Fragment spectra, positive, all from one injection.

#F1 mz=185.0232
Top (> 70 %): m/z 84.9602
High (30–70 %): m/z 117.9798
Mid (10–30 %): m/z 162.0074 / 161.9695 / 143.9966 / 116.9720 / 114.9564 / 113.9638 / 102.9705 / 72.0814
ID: Likely inorganic or metal-containing ion. Retention 161 s.

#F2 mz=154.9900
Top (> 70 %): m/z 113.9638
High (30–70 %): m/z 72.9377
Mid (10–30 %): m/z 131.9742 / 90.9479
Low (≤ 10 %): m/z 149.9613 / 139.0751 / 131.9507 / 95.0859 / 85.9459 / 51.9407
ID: Likely inorganic or metal-containing ion. Retention 129 s.

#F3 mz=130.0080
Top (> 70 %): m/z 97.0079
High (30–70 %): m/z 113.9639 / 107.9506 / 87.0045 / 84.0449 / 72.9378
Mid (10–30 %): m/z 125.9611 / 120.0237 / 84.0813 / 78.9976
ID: Unknown. Retention 122 s.

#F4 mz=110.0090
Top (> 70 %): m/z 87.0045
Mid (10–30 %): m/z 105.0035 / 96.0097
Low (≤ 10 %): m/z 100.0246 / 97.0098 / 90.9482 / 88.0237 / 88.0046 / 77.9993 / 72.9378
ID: Likely magnesium adduct ion: MgC3H4NO2+. Retention 135 s.

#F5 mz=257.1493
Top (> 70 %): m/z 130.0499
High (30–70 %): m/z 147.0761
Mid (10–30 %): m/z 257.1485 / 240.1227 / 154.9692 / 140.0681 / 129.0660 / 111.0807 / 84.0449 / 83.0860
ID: Neutral losses: NH3 to 240.1227. Ion C12H21N2O4+, likely [M+H]+ of C12H20N2O4; structure open. Likely class: Carboxylic acids and derivatives. Retention 156 s.
Ranked candidates for C12H20N2O4 [M+H]+: N(2)-[(2E)-3-methylhex-2-enoyl]-glutamine, CCCC(C)=CC(=O)NC(CCC(N)=O)C(=O)O: 0.17; 5-amino-2-(hept-2-enoylamino)-5-oxopentanoic acid, CCCCC=CC(=O)NC(CCC(N)=O)C(=O)O (in silico): 0.06; none of these: 0.77

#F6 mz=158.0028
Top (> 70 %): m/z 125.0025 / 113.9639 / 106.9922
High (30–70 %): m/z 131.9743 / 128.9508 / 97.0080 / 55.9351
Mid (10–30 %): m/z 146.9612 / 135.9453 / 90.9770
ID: Unassigned. Retention 142 s.

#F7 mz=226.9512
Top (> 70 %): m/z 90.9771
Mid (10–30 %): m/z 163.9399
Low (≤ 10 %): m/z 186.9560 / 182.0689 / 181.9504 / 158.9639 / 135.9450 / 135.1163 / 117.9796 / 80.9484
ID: Likely inorganic or metal-containing ion. Retention 126 s.

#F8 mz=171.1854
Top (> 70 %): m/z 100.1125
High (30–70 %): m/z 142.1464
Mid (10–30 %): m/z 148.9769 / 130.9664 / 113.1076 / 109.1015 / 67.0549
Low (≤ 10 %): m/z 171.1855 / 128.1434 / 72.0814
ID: Ion C10H23N2+, likely [M+H]+ of C10H22N2; structure open. Retention 153 s.
Ranked candidates for C10H22N2 [M+H]+: N,N,N',N'-tetraethylethene-1,2-diamine, CCN(C=CN(CC)CC)CC: 0.17; none of these: 0.83

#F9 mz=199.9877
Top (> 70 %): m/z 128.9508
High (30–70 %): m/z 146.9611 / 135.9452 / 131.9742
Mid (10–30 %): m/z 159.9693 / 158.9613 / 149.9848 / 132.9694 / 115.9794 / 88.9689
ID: Likely inorganic or metal-containing ion. Retention 133 s.

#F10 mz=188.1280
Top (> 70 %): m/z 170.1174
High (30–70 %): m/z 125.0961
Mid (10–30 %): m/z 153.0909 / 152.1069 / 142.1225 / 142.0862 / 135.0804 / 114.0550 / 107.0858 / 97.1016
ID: Neutral losses: H2O to 170.1174, H2O + NH3 to 153.0909, CH2O2 to 142.1225, C2H6O to 142.0862. Fragments: 170.1174 C9H16NO2+, 125.0961 C8H13O+, 107.0858 C8H11+. [M+H]+ of C9H17NO3; best candidate, uncertain: 9-amino-9-oxononanoic acid, NC(=O)CCCCCCCC(=O)O. Retention 150 s.
Ranked candidates for C9H17NO3 [M+H]+: 9-amino-9-oxononanoic acid, NC(=O)CCCCCCCC(=O)O: 0.51; 8-amino-7-oxononanoic acid, CC(N)C(=O)CCCCCC(=O)O: 0.07; 8-amino-2-methyl-8-oxooctanoic acid, CC(CCCCCC(N)=O)C(=O)O: 0.05; none of these: 0.37

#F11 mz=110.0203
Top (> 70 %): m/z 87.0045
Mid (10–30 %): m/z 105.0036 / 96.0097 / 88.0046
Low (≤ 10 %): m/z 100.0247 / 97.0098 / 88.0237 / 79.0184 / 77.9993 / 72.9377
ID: Likely magnesium adduct ion: MgC2H4N3O+. Retention 140 s.

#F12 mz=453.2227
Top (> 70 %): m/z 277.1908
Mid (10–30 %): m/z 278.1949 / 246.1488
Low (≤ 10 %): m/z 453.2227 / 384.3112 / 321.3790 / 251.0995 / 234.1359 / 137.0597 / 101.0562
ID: Neutral losses: C6H8O6 to 277.1908. Ion C22H33N2O8+, likely [M+H]+ of C22H32N2O8; structure open. Retention 153 s.
Ranked candidates for C22H32N2O8 [M+H]+: CNCCCC(C#N)(c1ccc(OC2OC(C(=O)O)C(O)C(O)C2O)c(OC)c1)C(C)C (in silico): 0.14; CNCCCC(C#N)(c1ccc(OC)c(OC2OC(C(=O)O)C(O)C(O)C2O)c1)C(C)C (in silico): 0.03; none of these: 0.83

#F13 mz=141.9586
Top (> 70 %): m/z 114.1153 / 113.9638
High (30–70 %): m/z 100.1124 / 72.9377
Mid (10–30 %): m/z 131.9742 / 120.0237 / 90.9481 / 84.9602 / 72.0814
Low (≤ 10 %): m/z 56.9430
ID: Likely inorganic or metal-containing ion. Retention 156 s.

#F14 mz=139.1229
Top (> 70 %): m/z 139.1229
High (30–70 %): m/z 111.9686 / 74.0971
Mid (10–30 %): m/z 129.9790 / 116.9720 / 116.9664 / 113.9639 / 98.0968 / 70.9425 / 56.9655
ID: Best ion formula, uncertain: C8H15N2+. This spectrum alone may not be enough to confirm it. Retention 135 s.

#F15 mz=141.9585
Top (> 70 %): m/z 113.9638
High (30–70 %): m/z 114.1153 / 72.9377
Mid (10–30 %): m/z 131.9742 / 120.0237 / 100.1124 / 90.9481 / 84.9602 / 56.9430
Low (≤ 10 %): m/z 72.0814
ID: Likely inorganic or metal-containing ion. Retention 121 s.

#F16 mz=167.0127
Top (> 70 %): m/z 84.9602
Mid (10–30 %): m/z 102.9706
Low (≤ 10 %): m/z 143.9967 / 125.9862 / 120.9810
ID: Likely inorganic or metal-containing ion. Retention 138 s.

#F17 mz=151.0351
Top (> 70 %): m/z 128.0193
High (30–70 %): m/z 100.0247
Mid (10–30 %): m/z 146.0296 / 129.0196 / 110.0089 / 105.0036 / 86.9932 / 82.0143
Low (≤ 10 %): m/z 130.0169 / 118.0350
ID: Likely magnesium adduct ion: MgC5H7N2O2+. Retention 150 s.

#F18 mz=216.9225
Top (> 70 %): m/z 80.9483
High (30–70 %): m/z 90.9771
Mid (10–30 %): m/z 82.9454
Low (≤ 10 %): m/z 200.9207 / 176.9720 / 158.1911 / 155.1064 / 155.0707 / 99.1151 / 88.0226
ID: Likely salt cluster ion: C2O2ClF3Na3+. Retention 162 s.

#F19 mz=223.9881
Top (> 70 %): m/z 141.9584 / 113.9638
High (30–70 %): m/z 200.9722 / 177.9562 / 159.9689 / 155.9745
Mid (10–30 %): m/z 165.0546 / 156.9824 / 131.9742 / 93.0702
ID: Likely inorganic or metal-containing ion. Retention 132 s.

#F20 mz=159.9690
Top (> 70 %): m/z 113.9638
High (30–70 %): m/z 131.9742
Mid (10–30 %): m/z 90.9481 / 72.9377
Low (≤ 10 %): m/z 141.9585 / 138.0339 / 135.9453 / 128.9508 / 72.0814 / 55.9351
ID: Likely inorganic or metal-containing ion. Retention 133 s.

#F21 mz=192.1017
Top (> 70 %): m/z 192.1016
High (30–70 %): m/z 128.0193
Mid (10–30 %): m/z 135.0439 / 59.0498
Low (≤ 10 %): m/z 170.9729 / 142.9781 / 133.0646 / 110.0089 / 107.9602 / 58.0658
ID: Best ion formula, uncertain: C11H14NO2+. This scan alone may not settle the call. Retention 129 s.

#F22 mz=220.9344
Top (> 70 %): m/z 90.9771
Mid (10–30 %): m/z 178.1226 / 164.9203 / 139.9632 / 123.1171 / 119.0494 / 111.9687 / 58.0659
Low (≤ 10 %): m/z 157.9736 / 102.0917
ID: Likely inorganic or metal-containing ion. Retention 126 s.

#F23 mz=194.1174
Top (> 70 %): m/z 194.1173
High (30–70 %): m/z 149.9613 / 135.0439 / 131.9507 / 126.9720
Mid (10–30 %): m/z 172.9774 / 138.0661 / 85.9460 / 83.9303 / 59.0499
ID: Neutral losses: C3H9N to 135.0439. The ion is C11H16NO2+. This scan alone may not settle the call. Retention 128 s.

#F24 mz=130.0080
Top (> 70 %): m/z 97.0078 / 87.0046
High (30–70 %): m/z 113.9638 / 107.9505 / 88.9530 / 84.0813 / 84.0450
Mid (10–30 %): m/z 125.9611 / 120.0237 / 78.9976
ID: Not annotated. Retention 149 s.

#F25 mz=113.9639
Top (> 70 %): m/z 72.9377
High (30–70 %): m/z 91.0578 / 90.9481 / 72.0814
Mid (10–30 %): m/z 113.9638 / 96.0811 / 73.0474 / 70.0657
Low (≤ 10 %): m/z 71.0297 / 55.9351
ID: Likely iron adduct ion: FeC2H4NO+. This scan alone may not settle the call. Retention 123 s.

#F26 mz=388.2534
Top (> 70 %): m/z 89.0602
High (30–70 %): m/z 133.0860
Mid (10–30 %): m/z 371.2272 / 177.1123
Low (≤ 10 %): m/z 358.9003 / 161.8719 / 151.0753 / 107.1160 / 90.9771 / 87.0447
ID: Neutral losses: NH3 to 371.2272. Fragment formulas: 371.2272 C16H35O9+, 177.1123 C8H17O4+, 151.0753 C9H11O2+, 133.0860 C6H13O3+, 89.0602 C4H9O2+, 87.0447 C4H7O2+. Likely Octaethylene glycol, OCCOCCOCCOCCOCCOCCOCCOCCO (C16H34O9, [M+NH4]+). Retention 140 s.
Ranked candidates for C16H34O9 [M+NH4]+: Octaethylene glycol, OCCOCCOCCOCCOCCOCCOCCOCCO: 0.88; none of these: 0.12

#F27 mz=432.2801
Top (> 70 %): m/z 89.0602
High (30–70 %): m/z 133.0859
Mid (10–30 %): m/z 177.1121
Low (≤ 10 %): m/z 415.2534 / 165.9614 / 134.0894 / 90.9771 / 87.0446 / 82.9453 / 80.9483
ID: Likely Nonaethylene glycol, OCCOCCOCCOCCOCCOCCOCCOCCOCCO (C18H38O10, [M+NH4]+). Retention 147 s.
Ranked candidates for C18H38O10 [M+NH4]+: Nonaethylene glycol, OCCOCCOCCOCCOCCOCCOCCOCCOCCO: 0.86; none of these: 0.14

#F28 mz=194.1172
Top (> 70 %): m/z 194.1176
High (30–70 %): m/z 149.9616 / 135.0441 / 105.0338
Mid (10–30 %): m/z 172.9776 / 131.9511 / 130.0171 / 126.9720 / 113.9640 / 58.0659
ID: Neutral losses: C3H9N to 135.0441. Best ion formula, uncertain: C11H16NO2+. This scan alone may not settle the call. Retention 150 s.

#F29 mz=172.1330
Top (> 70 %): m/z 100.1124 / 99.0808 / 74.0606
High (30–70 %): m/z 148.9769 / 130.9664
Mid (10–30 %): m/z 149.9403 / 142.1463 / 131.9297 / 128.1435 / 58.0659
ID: Neutral losses: CO2 to 128.1435. Ion C9H18NO2+, likely [M+H]+ of C9H17NO2; structure open. Retention 126 s.

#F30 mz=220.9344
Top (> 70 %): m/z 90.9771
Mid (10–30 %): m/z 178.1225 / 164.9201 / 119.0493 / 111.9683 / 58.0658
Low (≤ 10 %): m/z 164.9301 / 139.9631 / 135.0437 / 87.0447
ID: Likely inorganic or metal-containing ion. Retention 158 s.

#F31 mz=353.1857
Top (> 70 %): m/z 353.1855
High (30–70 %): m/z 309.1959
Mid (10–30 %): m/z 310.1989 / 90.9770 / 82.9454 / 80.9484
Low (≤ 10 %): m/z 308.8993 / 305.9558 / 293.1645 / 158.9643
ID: Neutral losses: CO2 to 309.1959, C2H4O2 to 293.1645. Ion C21H25N2O3+, likely [M+H]+ of C21H24N2O3; structure open. Retention 152 s.

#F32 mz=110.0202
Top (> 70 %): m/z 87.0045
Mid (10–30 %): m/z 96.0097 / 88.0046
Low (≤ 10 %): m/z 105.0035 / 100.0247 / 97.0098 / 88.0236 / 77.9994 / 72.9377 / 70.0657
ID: Likely magnesium adduct ion: MgC2H4N3O+. Retention 163 s.

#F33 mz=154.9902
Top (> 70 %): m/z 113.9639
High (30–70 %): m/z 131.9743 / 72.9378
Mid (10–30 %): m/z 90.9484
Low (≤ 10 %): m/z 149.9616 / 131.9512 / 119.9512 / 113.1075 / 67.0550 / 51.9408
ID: Likely inorganic or metal-containing ion. Retention 155 s.

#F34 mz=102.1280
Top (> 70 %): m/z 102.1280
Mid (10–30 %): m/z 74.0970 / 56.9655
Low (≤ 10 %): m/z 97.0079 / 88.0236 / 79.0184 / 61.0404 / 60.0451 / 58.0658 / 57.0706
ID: Neutral losses: C2H4 to 74.0970, C2H7N to 57.0706. Best ion formula, uncertain: C6H16N+. Retention 132 s.

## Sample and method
Species: Homo sapiens
Acquired on: Q Exactive
Material: blood plasma
Project: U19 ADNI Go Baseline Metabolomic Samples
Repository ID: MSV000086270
